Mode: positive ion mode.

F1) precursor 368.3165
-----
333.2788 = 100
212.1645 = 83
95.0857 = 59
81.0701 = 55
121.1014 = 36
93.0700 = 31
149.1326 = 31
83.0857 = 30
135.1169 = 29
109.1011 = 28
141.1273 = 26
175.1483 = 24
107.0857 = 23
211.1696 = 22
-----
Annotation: Fragments: 333.2788 C22H37O2+, 212.1645 C12H22NO2+, 121.1014 C9H13+, 95.0857 C7H11+, 93.0700 C7H9+, 81.0701 C6H9+. Tentatively the lipid FA 20:1 amide of glycine (C22H41NO3, [M+H]+). Eluted at 5.5 min.

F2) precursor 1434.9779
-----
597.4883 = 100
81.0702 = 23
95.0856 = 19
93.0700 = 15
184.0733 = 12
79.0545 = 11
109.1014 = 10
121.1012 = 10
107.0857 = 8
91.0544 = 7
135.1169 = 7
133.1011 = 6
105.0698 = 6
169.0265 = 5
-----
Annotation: The ion is C80H142NO16P2+. This ion alone may not settle the call. Much of the strong signal is not assigned to this ion. Eluted at 5.5 min.

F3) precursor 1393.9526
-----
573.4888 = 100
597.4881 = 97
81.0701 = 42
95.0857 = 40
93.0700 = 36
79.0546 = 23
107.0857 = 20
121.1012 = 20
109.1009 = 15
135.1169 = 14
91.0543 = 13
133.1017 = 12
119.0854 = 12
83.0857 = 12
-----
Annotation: Fragments with one fitting formula: 107.0857 C8H11+, 95.0857 C7H11+, 93.0700 C7H9+, 81.0701 C6H9+, 79.0546 C6H7+. Eluted at 5.5 min.

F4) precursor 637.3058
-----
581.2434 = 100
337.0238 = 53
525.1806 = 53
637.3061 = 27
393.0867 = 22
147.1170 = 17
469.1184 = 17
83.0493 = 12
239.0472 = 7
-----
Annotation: Best ion formula, uncertain: C33H51O8P2+. Eluted at 5.6 min.

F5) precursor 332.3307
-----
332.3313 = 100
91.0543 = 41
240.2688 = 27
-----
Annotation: [M]+ of C23H42N; probably Benzyl-dimethyl-tetradecylammonium, CCCCCCCCCCCCCC[N+](C)(C)Cc1ccccc1 or a near isomer. Class: Benzene and substituted derivatives. Eluted at 5.6 min.
Possible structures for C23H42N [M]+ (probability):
0.86 Benzyl-dimethyl-tetradecylammonium, CCCCCCCCCCCCCC[N+](C)(C)Cc1ccccc1
0.14 none of these

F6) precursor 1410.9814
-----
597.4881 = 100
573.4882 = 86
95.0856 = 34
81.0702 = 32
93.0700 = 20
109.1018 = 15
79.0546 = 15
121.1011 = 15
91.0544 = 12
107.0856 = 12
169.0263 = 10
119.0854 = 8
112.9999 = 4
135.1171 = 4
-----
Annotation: Fragments with one fitting formula: 109.1018 C8H13+, 95.0856 C7H11+, 93.0700 C7H9+, 81.0702 C6H9+, 79.0546 C6H7+. Eluted at 5.7 min.

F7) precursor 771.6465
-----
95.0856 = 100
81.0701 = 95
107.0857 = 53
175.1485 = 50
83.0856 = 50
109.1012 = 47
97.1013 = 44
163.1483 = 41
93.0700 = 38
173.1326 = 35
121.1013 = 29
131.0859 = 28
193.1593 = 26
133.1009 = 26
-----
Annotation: Fragments with one fitting formula: 109.1012 C8H13+, 107.0857 C8H11+, 95.0856 C7H11+, 83.0856 C6H11+, 81.0701 C6H9+. Eluted at 5.8 min.

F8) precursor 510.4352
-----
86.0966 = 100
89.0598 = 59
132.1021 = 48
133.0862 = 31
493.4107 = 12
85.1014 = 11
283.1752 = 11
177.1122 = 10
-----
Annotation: Best ion formula, uncertain: C27H60NO7+. Eluted at 5.8 min.

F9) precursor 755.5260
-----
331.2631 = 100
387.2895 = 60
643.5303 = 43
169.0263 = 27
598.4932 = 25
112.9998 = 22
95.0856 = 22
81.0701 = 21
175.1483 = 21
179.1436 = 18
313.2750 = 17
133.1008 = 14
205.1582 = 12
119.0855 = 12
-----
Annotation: Fragments with one fitting formula: 133.1008 C10H13+, 119.0855 C9H11+, 95.0856 C7H11+, 81.0701 C6H9+. Eluted at 6.0 min.

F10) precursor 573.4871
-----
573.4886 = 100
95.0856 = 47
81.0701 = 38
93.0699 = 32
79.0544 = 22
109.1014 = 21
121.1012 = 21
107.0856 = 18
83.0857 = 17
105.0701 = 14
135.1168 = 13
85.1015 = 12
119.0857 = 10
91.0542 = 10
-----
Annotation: Candidate ion formulas, none certain: C37H65O4+ 0.68. Fragments with one fitting formula: 109.1014 C8H13+, 95.0856 C7H11+, 93.0699 C7H9+, 81.0701 C6H9+, 79.0544 C6H7+. Eluted at 6.0 min.

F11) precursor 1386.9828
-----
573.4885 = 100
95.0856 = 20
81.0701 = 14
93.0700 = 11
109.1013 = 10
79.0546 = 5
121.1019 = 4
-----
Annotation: The ion is C76H142NO16P2+. This ion alone may not settle the call. Much of the strong signal is not assigned to this ion. Eluted at 6.1 min.

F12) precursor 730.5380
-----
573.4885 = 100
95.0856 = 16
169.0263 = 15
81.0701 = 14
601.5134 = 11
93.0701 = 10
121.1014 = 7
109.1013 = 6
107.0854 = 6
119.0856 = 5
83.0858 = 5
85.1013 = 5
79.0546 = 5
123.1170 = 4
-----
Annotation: C40H77NO8P+; most likely C40H73O8P as [M+NH4]+. No structure assigned. Class: Glycerophospholipids. Eluted at 6.1 min.
Possible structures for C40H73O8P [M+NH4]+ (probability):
0.10 CCC=CCC=CCC=CCCCCCCCCCC(=O)OC(COC(=O)CCCCCCCCCCCCCCC)COP(=O)(O)OC
0.05 CCC=CCC=CCC=CCCCCCCCC(=O)OC(COC(=O)CCCCCCCCCCCCCCC)COP(=O)(O)OCCC (in silico)
0.04 CCC=CCC=CCC=CCCCCCCCC(=O)OC(COC(=O)CCCCCCCCCCCCCCCCC)COP(=O)(O)OC
0.81 none of these

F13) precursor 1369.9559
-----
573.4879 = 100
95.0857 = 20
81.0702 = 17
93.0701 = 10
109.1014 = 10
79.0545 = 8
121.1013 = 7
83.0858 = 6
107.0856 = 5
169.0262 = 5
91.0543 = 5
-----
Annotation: Best ion formula, uncertain: C76H139O16P2+. Much of the strong signal is not assigned to this ion. Eluted at 6.1 min.

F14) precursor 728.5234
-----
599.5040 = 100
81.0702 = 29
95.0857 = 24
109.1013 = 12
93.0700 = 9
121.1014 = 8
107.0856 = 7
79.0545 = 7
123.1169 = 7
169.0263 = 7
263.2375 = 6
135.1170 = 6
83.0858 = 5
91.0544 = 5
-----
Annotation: [M+NH4]+ of C40H71O8P; probably CCCCCC=CCC=CCCCCCCCC(=O)OCC(COP(=O)(O)OC)OC(=O)CCCCCCCC=CCC=CCCCCC or a near isomer. Class: Glycerophospholipids. Eluted at 6.2 min.
Possible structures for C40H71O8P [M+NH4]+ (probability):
0.74 CCCCCC=CCC=CCCCCCCCC(=O)OCC(COP(=O)(O)OC)OC(=O)CCCCCCCC=CCC=CCCCCC
0.03 CCC=CCC=CCC=CCCCCCCCCCC(=O)OC(COC(=O)CCCCCCCC=CCCCCCC)COP(=O)(O)OC
0.23 none of these

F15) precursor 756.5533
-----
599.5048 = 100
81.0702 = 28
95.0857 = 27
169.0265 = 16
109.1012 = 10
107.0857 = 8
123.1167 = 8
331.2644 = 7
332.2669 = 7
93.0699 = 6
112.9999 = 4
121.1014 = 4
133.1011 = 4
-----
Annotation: Best ion formula, uncertain: C42H79NO8P+. Eluted at 6.4 min.

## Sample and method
Species: Cucumis melo
MS platform: Q Exactive
Preparation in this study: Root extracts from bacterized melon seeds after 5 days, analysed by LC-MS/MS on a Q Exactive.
Material: seed root
Time: 5 days
Setting: root position: extremo
Treatment: uninoculated control
Dataset: Bacterized roots 3
Repository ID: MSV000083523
